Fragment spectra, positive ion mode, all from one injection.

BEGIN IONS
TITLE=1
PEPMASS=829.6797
184.0729 100 C5H15NO4P+
185.0764 6
END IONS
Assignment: Best ion formula, uncertain: C47H94N2O7P+.

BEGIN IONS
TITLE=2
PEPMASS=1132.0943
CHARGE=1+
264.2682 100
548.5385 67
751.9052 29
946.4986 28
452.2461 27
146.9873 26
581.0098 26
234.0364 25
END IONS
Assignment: Ion formula C72H143N2O6+; adduct and structure open. This ion alone may not settle the call. Much of the strong signal is not assigned to this ion.

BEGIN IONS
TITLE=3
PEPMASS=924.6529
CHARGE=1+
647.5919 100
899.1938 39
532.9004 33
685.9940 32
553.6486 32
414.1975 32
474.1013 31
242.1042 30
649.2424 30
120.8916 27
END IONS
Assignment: Best ion formula, uncertain: C48H95NO13P+.

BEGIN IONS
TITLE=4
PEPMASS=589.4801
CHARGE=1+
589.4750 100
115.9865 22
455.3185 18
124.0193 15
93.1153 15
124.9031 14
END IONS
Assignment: Ion formula C35H66NaO5+; adduct and structure open. This ion alone may not settle the call.

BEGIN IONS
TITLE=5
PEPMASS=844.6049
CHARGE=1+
659.5952 100
605.5520 21 C42H71NO+•
95.0854 4
406.3289 3
211.2298 3
97.1009 3
350.6822 3
105.1171 2
END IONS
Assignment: Best ion formula, uncertain: C44H88NNaO10P+. This ion alone may not settle the call.

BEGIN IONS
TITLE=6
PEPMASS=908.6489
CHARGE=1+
264.2680 100 C18H34N+
630.6143 97 C42H80NO2+
540.4460 42
370.7998 41
366.2404 35 C24H32NO2+
124.9876 34
227.2017 33
251.9362 32
END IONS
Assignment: Probably SHexCer 42:1;O3, C48H93NO12S, as [M+H]+.

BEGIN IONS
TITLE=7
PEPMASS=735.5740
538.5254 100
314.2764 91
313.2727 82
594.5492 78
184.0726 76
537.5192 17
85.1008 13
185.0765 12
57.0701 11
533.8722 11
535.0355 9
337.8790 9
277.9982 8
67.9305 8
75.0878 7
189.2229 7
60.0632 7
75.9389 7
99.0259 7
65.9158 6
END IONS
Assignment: Formula: undetermined. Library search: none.

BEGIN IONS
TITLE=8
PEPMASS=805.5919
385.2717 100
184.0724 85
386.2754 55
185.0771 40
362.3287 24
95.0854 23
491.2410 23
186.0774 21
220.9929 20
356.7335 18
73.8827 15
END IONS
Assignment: Ion formula C47H83NO7P+; adduct and structure open. Likely class: Glycerophospholipids. What was isolated is the M+1 isotope of that ion.

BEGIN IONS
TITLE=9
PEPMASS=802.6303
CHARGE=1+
184.0728 100 C5H15NO4P+
802.6281 6 C45H89NO8P+ precursor
END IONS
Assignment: [M+H]+ of PC 37:1, C45H88NO8P. A better scan would help confirm this.

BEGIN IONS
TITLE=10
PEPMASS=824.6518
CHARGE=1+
184.0729 100 C5H15NO4P+
288.3545 4
819.4175 4
146.9810 4
336.9496 4
478.5052 4
459.3760 3
111.8746 3
112.9792 3
END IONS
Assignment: Likely formula C48H90NO7P ([M+H]+, ion C48H91NO7P+). Likely class: Glycerophospholipids.

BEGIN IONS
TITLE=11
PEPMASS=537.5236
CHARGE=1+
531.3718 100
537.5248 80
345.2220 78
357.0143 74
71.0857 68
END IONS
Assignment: Best ion formula, uncertain: C35H69O3+. This ion alone may not settle the call. Much of the strong signal is not assigned to this ion.

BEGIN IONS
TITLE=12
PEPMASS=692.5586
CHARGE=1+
577.5187 100 C37H69O4+ (loss of CH10NO3P)
551.5386 48 C36H71O3+ (loss of C2H8NO4P)
370.3586 26
85.1012 24 C6H13+
93.0574 24
71.0855 24 C5H11+
225.1499 23 C16H19N+•
292.1157 23
57.0339 22 C3H5O+
50.8972 21
130.9400 21
79.0240 20
53.9718 16
END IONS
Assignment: Best ion formula, uncertain: C38H79NO7P+. Likely class: Glycerophospholipids.

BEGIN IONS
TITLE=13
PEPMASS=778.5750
184.0728 100 C5H15NO4P+
185.0765 23
387.2878 17 C25H39O3+
186.0770 9
392.2909 4 C20H43NO4P+
END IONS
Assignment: Best ion formula, uncertain: C45H81NO7P+. A better scan would help confirm this.

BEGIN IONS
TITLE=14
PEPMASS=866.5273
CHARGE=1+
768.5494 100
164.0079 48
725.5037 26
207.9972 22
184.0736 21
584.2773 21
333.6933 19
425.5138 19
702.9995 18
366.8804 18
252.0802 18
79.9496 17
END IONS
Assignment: Neutral losses: H3PO4 to 768.5494, C2H8NO4P to 725.5037. Formula: undetermined. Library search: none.

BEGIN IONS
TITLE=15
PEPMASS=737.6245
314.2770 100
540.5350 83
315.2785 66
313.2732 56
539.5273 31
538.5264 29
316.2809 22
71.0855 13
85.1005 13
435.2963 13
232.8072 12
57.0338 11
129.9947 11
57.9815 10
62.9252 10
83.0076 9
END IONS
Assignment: Formula: undetermined. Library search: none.

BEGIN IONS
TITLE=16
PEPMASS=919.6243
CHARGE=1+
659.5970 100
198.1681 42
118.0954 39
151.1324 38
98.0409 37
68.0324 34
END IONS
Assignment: A weak lead: PI 40:2, C49H91O13P, [M+H]+. Much of the strong signal is not assigned to this ion.

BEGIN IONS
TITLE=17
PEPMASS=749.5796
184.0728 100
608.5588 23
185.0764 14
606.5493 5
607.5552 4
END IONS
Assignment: Neutral losses: C2H8NO4P to 608.5588. Formula candidates: C40H82N2O8P+ (score 0.66, explains 85%). The first would be C40H81N2O8P as [M+H]+. If C40H82N2O8P+: fragment formulas: 608.5588 C38H74NO4+, 184.0728 C5H15NO4P+. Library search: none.

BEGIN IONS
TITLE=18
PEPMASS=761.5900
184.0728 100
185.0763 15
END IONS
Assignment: Probably PC 34:1, C42H82NO8P, as [M+H]+. What was isolated is the M+1 isotope of that ion.

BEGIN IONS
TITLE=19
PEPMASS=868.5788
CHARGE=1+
770.5980 100
711.5291 91
184.0731 44
591.7878 28
411.2503 26
310.9153 23
128.9732 21 C4H2O3P+
END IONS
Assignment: Best ion formula, uncertain: C49H84NNaO8P+. This ion alone may not settle the call.

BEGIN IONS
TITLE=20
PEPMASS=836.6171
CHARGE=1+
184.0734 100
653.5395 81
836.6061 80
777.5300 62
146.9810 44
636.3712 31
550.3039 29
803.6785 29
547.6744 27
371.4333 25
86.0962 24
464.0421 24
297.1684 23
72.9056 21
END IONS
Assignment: Likely formula C48H86NO8P ([M+H]+, ion C48H87NO8P+).

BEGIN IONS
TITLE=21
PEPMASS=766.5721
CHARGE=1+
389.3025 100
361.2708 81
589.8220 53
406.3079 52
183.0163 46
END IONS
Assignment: Best ion formula, uncertain: C44H81NO7P+.

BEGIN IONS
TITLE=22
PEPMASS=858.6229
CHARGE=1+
673.6099 100 C44H81O4+ (loss of C3H8NO6P)
91.2932 26
510.3307 20
645.7319 17
130.6333 16
92.3822 16
65.4475 16
191.6236 15
73.4419 13
END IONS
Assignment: Best ion formula, uncertain: C47H89NO10P+.

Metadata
Sample origin: Homo sapiens
Acquired on: Thermo Q Exactive Orbitrap
Material: prostate cancer cells
Extract: butanol-methanol 1:1
Strain: CWR22res
Genotype: empty vector control
Run details: condition: CWR22res_EV; chromatography: Reversed phase; Acquity CSH C18 (100 x 2.1mm, 1.7um)
Data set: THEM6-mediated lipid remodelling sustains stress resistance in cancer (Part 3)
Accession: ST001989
